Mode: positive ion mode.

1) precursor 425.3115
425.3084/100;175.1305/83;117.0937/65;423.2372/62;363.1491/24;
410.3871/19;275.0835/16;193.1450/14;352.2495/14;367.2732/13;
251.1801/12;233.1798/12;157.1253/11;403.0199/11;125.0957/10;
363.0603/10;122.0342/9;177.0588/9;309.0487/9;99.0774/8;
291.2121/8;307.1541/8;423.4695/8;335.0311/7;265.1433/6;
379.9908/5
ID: Ion formula probably C21H45O8+. Much of the strong signal is not assigned to this ion. RT = 4.2 min

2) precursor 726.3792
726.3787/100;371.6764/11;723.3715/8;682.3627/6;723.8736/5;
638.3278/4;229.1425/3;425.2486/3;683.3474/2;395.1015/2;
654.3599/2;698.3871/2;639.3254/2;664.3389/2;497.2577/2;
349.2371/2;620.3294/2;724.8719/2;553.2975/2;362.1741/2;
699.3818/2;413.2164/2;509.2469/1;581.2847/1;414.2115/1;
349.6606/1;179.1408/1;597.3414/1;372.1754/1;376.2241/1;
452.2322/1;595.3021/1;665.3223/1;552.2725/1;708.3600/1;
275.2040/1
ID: Ion C34H53N7NaO9+, likely [M+Na]+ of C34H53N7O9; structure open. This scan alone may not settle the call. (p = 0.72). RT = 4.5 min

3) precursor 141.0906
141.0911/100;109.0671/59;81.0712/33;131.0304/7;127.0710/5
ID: Composition C8H13O2+; not identified further. This scan alone may not settle the call. RT = 4.5 min

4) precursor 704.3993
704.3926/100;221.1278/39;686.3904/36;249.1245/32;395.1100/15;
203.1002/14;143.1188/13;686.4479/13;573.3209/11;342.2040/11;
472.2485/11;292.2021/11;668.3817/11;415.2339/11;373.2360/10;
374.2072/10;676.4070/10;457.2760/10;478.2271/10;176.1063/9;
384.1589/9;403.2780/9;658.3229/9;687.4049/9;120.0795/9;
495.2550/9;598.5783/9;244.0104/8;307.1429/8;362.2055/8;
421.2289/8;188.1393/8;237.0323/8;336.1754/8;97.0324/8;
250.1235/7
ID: Ion C34H54N7O9+, likely [M+H]+ of C34H53N7O9; structure open. This scan alone may not settle the call. (p = 0.83). RT = 4.5 min

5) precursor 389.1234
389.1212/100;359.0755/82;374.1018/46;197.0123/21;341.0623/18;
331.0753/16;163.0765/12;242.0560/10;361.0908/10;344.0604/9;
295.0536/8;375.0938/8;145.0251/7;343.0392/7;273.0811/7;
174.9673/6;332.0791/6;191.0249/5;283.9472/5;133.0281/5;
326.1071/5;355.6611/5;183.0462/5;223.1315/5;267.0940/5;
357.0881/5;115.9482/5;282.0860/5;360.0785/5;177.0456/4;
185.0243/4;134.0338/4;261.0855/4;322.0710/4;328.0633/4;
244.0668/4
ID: Fragments: 361.0908 C18H17O8+, 359.0755 C18H15O8+, 341.0623 C18H13O7+. Ion C20H21O8+, likely [M+H]+ of C20H20O8; structure open. Likely class: Flavonoids. (p = 0.89). RT = 4.4 min

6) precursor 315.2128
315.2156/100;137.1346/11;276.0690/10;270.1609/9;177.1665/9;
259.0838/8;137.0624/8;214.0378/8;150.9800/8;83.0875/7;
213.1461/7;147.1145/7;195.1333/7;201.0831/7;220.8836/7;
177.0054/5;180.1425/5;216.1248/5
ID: Composition C15H32NaO5+; not identified further. This ion alone may not settle the call. RT = 4.5 min

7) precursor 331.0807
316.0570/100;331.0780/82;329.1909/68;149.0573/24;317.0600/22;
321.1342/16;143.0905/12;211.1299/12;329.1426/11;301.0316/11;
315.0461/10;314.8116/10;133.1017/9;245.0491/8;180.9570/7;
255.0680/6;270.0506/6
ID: Peaks explained: 315.0461 C16H11O7+, 301.0316 C15H9O7+. Composition C17H15O7+; not identified further. RT = 4.2 min

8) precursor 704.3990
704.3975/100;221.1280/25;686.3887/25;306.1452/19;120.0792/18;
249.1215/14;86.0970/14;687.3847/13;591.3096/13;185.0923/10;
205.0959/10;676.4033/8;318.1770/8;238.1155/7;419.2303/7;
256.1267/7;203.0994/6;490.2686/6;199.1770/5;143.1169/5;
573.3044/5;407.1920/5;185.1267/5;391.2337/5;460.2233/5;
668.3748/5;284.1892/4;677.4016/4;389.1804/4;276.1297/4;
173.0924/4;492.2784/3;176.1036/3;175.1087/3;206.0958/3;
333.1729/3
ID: Ion C34H54N7O9+, likely [M+H]+ of C34H53N7O9; structure open. This scan alone may not settle the call. (p = 0.83). RT = 4.5 min

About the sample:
Organism: Citrus sinensis
Instrument: maXis 4G
Run details: material: leaf; extract: ethanol (100%)
Project: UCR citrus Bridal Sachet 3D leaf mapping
